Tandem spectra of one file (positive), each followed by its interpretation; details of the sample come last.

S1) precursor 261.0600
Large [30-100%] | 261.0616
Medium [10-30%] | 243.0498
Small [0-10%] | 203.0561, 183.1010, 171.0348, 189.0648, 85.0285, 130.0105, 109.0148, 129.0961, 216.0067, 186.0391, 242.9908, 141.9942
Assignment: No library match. No confident formula. Neutral losses: H2O to 243.0498, C6H8O6 to 85.0285. tR 0.3 min.

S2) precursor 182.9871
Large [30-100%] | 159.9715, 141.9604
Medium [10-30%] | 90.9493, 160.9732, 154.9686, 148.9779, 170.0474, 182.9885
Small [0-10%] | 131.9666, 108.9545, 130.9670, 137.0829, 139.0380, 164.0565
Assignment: Likely inorganic or metal-containing ion. This scan alone may not settle the call. tR 0.3 min.

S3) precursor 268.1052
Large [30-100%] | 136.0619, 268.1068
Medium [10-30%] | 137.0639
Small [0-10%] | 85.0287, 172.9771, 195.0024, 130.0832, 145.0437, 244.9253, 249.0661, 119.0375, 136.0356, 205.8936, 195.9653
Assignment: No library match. No confident formula. Neutral losses: C5H8O4 to 136.0619. tR 0.5 min.

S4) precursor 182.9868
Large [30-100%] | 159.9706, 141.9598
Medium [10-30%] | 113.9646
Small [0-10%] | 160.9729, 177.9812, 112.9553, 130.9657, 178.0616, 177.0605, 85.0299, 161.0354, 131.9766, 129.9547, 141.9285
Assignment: Likely inorganic or metal-containing ion. tR 0.8 min.

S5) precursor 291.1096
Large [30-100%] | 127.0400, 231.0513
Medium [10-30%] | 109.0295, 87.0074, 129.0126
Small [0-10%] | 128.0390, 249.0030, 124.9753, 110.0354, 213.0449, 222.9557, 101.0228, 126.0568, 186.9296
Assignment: Best ion formula, uncertain: C12H19O8+. This scan alone may not settle the call. tR 1.4 min.

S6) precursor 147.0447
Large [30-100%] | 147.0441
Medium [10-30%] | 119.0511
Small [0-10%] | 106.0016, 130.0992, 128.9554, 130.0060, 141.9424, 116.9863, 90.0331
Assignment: Composition C9H7O2+; not identified further. This scan alone may not settle the call. tR 1.4 min.

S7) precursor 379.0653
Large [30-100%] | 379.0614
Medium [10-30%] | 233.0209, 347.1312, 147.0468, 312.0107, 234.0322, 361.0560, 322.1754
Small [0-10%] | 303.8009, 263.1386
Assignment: Best ion formula, uncertain: C15H16NaO10+. This scan alone may not settle the call. tR 1.4 min.

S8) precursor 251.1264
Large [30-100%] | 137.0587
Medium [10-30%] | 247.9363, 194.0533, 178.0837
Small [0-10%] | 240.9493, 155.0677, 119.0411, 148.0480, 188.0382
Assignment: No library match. Candidate ion formulas, none certain: C14H19O4+ 0.28. tR 1.5 min.

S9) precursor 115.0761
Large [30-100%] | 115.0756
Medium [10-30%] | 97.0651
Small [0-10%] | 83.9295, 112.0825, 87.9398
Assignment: Ion C6H11O2+, likely [M+H]+ of C6H10O2; structure open. tR 1.5 min.
Structure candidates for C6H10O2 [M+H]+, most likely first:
- Gamma-Caprolactone, CCC1CCC(=O)O1 (0.27)
- not listed (0.73)
Annotated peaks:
- 97.0651: C6H9O+
- 115.0756: C6H11O2+ (precursor)

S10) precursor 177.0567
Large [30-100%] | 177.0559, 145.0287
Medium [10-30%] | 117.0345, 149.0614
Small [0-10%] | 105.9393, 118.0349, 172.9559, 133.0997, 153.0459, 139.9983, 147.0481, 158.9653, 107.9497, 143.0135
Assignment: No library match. No confident formula. Neutral losses: CO to 149.0614, C2H4O2 to 117.0345. tR 1.7 min.

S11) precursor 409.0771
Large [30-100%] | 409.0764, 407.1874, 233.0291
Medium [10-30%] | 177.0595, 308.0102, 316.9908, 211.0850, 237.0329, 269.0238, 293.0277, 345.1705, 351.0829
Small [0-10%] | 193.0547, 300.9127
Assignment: Best ion formula, uncertain: C16H18NaO11+. This scan alone may not settle the call. tR 1.7 min.

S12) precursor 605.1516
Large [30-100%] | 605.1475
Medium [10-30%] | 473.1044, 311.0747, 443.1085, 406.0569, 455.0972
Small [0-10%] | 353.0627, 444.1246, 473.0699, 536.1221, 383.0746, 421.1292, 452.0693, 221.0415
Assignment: Best ion formula, uncertain: C26H30NaO15+. This scan alone may not settle the call. tR 1.8 min.
Annotated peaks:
- 221.0415: C9H10NaO5+
- 473.0699: C20H18NaO12+
- 473.1044: C21H22NaO11+
- 605.1475: C26H30NaO15+ (precursor)

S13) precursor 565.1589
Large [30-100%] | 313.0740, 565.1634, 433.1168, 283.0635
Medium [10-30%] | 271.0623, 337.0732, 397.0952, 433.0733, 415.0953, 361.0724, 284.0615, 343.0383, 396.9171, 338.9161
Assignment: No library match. No confident formula. Neutral losses: C5H8O4 to 433.1168. tR 1.8 min.

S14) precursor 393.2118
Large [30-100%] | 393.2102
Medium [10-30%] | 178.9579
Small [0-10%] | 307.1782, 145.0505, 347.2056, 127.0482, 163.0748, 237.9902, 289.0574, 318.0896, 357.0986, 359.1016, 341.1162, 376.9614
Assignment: Best ion formula, uncertain: C16H34NaO9+. Another ion of the same compound would help confirm this. tR 1.8 min.

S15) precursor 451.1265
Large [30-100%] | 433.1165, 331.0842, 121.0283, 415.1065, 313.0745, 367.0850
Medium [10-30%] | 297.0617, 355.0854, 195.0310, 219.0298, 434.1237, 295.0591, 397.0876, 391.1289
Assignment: Best ion formula, uncertain: C21H23O11+. tR 1.9 min.

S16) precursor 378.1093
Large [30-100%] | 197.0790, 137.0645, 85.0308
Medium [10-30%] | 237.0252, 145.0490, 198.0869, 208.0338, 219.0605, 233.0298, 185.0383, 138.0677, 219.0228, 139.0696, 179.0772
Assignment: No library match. Candidate ion formulas, none certain: C15H19F3N3O3S+ 0.46. tR 2.0 min.

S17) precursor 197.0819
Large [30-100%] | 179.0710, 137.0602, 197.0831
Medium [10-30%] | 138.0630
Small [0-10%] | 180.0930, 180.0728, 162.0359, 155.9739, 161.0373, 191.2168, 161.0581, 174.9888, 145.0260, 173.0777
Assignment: Ion C10H13O4+, likely [M+H]+ of C10H12O4; structure open. This scan alone may not settle the call. tR 2.0 min.
Annotated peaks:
- 137.0602: C8H9O2+
- 161.0581: C10H9O2+
- 179.0710: C10H11O3+

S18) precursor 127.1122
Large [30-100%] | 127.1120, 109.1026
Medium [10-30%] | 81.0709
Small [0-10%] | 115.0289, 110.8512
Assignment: Composition C8H15O+; not identified further. This scan alone may not settle the call. tR 2.0 min.

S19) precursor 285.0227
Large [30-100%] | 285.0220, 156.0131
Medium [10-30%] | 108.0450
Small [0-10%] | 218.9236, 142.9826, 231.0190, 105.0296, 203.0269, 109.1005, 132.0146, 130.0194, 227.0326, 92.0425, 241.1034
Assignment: Best ion formula, uncertain: C10H10ClN4O2S+. tR 2.3 min.

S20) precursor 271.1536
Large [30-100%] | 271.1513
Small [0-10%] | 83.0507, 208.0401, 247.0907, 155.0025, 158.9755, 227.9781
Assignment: Best ion formula, uncertain: C12H24NaO5+. Another ion of the same compound would help confirm this. tR 2.3 min.

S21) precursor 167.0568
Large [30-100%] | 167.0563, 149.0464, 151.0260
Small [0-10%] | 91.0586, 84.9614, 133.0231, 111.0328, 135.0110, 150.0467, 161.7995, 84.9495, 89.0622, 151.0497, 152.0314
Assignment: Best ion formula, uncertain: C6H15OS2+. Another ion of the same compound would help confirm this. tR 2.4 min.

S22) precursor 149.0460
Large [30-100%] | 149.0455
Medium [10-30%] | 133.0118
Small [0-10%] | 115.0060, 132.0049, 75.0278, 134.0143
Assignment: Best ion formula, uncertain: C6H13S2+. This scan alone may not settle the call. tR 2.4 min.

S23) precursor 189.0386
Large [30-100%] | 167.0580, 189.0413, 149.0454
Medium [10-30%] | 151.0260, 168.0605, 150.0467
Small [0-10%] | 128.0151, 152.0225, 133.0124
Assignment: Likely siloxane background ion. tR 2.4 min.

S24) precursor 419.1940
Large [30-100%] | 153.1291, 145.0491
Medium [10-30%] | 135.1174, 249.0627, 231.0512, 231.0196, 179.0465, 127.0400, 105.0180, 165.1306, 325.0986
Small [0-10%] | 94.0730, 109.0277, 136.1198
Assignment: Best ion formula, uncertain: C19H31O10+. This scan alone may not settle the call. Much of the strong signal is not assigned to this ion. tR 2.6 min.

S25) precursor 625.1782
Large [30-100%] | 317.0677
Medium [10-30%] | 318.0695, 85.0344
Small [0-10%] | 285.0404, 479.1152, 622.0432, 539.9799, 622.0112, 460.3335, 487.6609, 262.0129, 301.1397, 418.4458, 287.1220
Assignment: Composition C28H33O16+; not identified further. This scan alone may not settle the call. tR 2.7 min.

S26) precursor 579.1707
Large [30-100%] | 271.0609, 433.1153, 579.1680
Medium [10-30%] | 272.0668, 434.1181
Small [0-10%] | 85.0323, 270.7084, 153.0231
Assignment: [M+H]+ of C27H30O14; a weak lead is Isorhoifolin, CC1OC(OCC2OC(Oc3cc(O)c4c(=O)cc(-c5ccc(O)cc5)oc4c3)C(O)C(O)C2O)C(O)C(O)C1O or something close to it. tR 2.7 min.
Structure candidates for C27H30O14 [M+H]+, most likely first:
- Isorhoifolin, CC1OC(OCC2OC(Oc3cc(O)c4c(=O)cc(-c5ccc(O)cc5)oc4c3)C(O)C(O)C2O)C(O)C(O)C1O (0.66)
- not listed (0.34)
Annotated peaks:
- 271.0609: C15H11O5+
- 433.1153: C21H21O10+
- 579.1680: C27H31O14+ (precursor)

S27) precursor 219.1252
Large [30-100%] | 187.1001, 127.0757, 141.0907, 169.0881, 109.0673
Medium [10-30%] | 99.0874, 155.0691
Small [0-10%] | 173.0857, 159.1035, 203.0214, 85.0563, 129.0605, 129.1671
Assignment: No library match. Candidate ion formulas, none certain: C9H20N2O2P+ 0.25. tR 2.8 min.

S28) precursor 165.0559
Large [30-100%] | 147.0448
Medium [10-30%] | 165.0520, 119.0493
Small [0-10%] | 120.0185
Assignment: Best ion formula, uncertain: C9H9O3+. tR 2.9 min.
Annotated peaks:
- 119.0493: C8H7O+
- 147.0448: C9H7O2+

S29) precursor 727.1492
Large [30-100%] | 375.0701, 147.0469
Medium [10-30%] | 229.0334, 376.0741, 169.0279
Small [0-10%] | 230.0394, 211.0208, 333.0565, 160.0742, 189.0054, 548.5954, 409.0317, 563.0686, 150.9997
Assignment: Best ion formula, uncertain: C32H32NaO18+. tR 2.9 min.
Annotated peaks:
- 211.0208: C7H8NaO6+
- 229.0334: C9H9O7+

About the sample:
Source: Citrus medica
Instrument: maXis 4G
Study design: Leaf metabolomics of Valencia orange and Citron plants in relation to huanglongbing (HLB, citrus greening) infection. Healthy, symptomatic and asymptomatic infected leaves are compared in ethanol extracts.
Extract: ethanol
Strain: Citron
Material: leaf
Dataset: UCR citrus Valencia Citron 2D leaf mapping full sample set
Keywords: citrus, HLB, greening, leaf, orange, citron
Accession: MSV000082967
